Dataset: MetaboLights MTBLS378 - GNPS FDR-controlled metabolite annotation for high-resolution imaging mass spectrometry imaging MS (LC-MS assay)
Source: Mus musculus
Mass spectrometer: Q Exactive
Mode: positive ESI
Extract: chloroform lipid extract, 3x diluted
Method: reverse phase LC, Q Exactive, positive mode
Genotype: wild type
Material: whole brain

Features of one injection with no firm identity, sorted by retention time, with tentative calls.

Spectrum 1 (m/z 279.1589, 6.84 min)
(57.071, 190) "C4H9+", (70.989, 249), (70.993, 360), (70.997, 96), (72.027, 60), (149.023, 999) "C8H5O3+ (C8H18O lost)", (256.004, 84)
Annotation: [M+H]+ of C16H22O4; a weak lead is Dibutyl phthalate, CCCCOC(=O)c1ccccc1C(=O)OCCCC or something close to it. (p = 0.53).
Chance of each structure for C16H22O4 [M+H]+: Dibutyl phthalate, CCCCOC(=O)c1ccccc1C(=O)OCCCC 0.53; Diisobutyl phthalate, CC(C)COC(=O)c1ccccc1C(=O)OCC(C)C 0.08; Octyl hydrogen phthalate, CCCCCCCCOC(=O)c1ccccc1C(=O)O 0.06; 2-Methyl butyl propyl phthalate, CCCOC(=O)c1ccccc1C(=O)OCC(C)CC 0.05; MEHP, CCCCC(CC)COC(=O)c1ccccc1C(=O)O 0.04; not listed 0.24

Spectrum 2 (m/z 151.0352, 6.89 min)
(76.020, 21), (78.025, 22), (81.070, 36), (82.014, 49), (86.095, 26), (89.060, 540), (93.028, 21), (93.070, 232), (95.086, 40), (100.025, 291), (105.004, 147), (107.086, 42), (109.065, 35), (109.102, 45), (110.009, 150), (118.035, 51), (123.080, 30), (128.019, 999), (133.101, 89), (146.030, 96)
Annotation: Probably not a sample metabolite as such: magnesium adduct ion, MgC5H7N2O2+. (p = 0.60)

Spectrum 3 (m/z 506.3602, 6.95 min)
(50.975, 52), (76.928, 38), (130.920, 44), (230.179, 49), (264.269, 999) "C18H34N+", (408.382, 313), (488.351, 811) "C26H51NO5P+ (H2O lost)"
Annotation: Likely the lipid CerP 26:1;O2 (C26H52NO6P, [M+H]+). (p = 0.79)

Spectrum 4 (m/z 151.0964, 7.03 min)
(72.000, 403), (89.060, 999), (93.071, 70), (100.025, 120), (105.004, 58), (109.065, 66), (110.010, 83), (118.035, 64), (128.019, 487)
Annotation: [M+H]+ of C6H14O4; a weak lead is Triethylene glycol, OCCOCCOCCO or something close to it.

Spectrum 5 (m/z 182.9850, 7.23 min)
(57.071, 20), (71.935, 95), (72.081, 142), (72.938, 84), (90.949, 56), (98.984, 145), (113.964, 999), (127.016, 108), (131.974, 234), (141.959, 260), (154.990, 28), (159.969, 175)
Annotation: Likely inorganic or metal-containing ion. (p = 0.80)

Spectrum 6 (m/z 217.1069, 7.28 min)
(59.008, 41), (89.061, 101) "C4H9O2+ (C6H8O3 lost)", (101.060, 84) "C5H9O2+ (C5H8O3 lost)", (111.044, 548) "C6H7O2+ (C4H10O3 lost)", (129.055, 208) "C6H9O3+ (C4H8O2 lost)", (155.070, 754) "C8H11O3+ (C2H6O2 lost)", (173.081, 999) "C8H13O4+ (C2H4O lost)", (199.097, 87) "C10H15O4+ (H2O lost)", (217.107, 926) "precursor"
Annotation: Ion formula C10H17O5+; adduct and structure open. A better scan would help confirm this. (p = 0.97)

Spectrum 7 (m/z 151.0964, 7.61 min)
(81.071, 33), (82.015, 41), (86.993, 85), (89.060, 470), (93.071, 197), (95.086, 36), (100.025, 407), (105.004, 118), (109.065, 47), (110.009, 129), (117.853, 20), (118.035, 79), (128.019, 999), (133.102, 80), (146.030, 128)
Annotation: Ion formula C6H15O4+; adduct and structure open. Some main peaks are unassigned, so the spectrum may be mixed.

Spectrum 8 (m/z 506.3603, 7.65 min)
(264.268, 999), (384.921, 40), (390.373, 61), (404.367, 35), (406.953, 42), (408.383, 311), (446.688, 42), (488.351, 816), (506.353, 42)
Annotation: Ion formula C26H53NO6P+; adduct and structure open. A better scan would help confirm this.

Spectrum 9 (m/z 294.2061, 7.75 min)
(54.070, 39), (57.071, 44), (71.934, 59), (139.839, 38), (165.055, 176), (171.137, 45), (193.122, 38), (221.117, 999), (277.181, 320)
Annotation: Ion formula C17H28NO3+; adduct and structure open. A better scan would help confirm this.

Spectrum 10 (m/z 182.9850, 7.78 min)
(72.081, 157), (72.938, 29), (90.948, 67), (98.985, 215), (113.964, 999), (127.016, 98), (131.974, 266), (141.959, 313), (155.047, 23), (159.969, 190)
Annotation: Likely inorganic or metal-containing ion. (p = 0.80)

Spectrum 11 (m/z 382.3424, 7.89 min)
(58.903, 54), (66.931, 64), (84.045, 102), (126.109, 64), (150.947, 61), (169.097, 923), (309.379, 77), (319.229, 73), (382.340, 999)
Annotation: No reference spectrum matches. Candidate ion formulas, none certain: C22H44N3O2+ 0.38. Small ions: 84.045 C4H6NO+.

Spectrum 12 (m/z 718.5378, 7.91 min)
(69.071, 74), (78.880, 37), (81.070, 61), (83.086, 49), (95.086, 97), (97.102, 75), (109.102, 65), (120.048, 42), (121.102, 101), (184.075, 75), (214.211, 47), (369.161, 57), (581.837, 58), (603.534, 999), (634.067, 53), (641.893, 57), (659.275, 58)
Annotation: Ion formula C39H77NO8P+; adduct and structure open. A better scan would help confirm this.

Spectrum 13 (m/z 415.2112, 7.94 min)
(119.086, 999) "C9H11+", (133.065, 382) "C9H9O+", (281.138, 108), (415.207, 114)
Annotation: Ion formula probably C24H31O6+. (p = 0.89).
Chance of each structure: Dimethyldibenzylidene sorbitol, Cc1ccc(C2OC3COC(c4ccc(C)c(C)c4)OC3C(C(O)CO)O2)cc1C as [M+H]+ 0.30; Schizandrin, COc1cc2c(c(OC)c1OC)-c1c(cc(OC)c(OC)c1OC)CC(C)(O)C(C)C2 as [M+H-H2O]+ 0.15; CCc1ccc(C2OC3COC(c4ccc(CC)cc4)OC3C(C(O)CO)O2)cc1 as [M+H]+ 0.11; not listed 0.44

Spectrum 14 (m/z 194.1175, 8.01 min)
(50.782, 21), (58.066, 115) "C3H8N+ (C8H8O2 lost)", (72.136, 143), (72.140, 55), (73.705, 25), (97.665, 24), (135.044, 299) "C8H7O2+ (C3H9N lost)", (156.433, 29), (171.567, 30), (194.118, 999) "precursor"
Annotation: [M]+ of C11H16NO2; a weak lead is (4-carboxyphenyl)methyl-trimethylazanium, C[N+](C)(C)Cc1ccc(C(=O)O)cc1 or something close to it. (p = 0.52).
Chance of each structure for C11H16NO2 [M]+: (4-carboxyphenyl)methyl-trimethylazanium, C[N+](C)(C)Cc1ccc(C(=O)O)cc1 0.35; (3-carboxyphenyl)methyl-trimethylazanium, C[N+](C)(C)Cc1cccc(C(=O)O)c1 0.06; not listed 0.59

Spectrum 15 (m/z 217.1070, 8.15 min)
(61.028, 38), (61.946, 34), (89.061, 80) "C4H9O2+ (C6H8O3 lost)", (96.099, 38), (101.060, 98) "C5H9O2+ (C5H8O3 lost)", (111.044, 461) "C6H7O2+ (C4H10O3 lost)", (129.055, 155) "C6H9O3+ (C4H8O2 lost)", (152.035, 43), (155.070, 756) "C8H11O3+ (C2H6O2 lost)", (157.117, 40), (170.196, 44), (173.081, 999) "C8H13O4+ (C2H4O lost)", (199.097, 67) "C10H15O4+ (H2O lost)", (217.107, 726) "precursor"
Annotation: [M+H]+ of C10H16O5; best candidate, uncertain: Lactone G (AA-DEG), O=C1CCCCC(=O)OCCOCCO1. A better scan would help confirm this. (p = 0.58).
Chance of each structure for C10H16O5 [M+H]+: Lactone G (AA-DEG), O=C1CCCCC(=O)OCCOCCO1 0.58; not listed 0.42

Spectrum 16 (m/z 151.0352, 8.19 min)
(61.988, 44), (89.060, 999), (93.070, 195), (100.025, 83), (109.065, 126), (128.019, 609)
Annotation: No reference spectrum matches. No confident formula.

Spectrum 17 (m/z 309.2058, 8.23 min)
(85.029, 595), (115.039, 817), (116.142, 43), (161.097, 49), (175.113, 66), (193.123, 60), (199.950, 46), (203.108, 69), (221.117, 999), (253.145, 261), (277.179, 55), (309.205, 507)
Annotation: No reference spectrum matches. Candidate ion formulas, none certain: C18H29O4+ 0.88. Top candidate: [M+H]+ of C18H28O4. Under C18H29O4+: fragment formulas: 253.145 C14H21O4+, 221.117 C13H17O3+, 193.123 C12H17O2+, 175.113 C12H15O+, 161.097 C11H13O+, 115.039 C5H7O3+, 85.029 C4H5O2+. Neutral losses: C4H8 to 253.145.

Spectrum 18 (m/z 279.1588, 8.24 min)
(57.071, 117) "C4H9+", (82.020, 30), (113.136, 26), (113.148, 26), (120.939, 24), (144.858, 28), (149.024, 999) "C8H5O3+ (C8H18O lost)", (236.265, 36), (248.763, 31)
Annotation: [M+H]+ of C16H22O4; a weak lead is Dibutyl phthalate, CCCCOC(=O)c1ccccc1C(=O)OCCCC or something close to it. (p = 0.52).
Chance of each structure for C16H22O4 [M+H]+: Dibutyl phthalate, CCCCOC(=O)c1ccccc1C(=O)OCCCC 0.52; Diisobutyl phthalate, CC(C)COC(=O)c1ccccc1C(=O)OCC(C)C 0.10; MEHP, CCCCC(CC)COC(=O)c1ccccc1C(=O)O 0.04; not listed 0.34

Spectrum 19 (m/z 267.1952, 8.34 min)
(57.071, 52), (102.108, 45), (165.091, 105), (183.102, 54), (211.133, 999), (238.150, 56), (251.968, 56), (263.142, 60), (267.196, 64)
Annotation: C16H27O3+; most likely C16H26O3 as [M+H]+. No structure assigned.
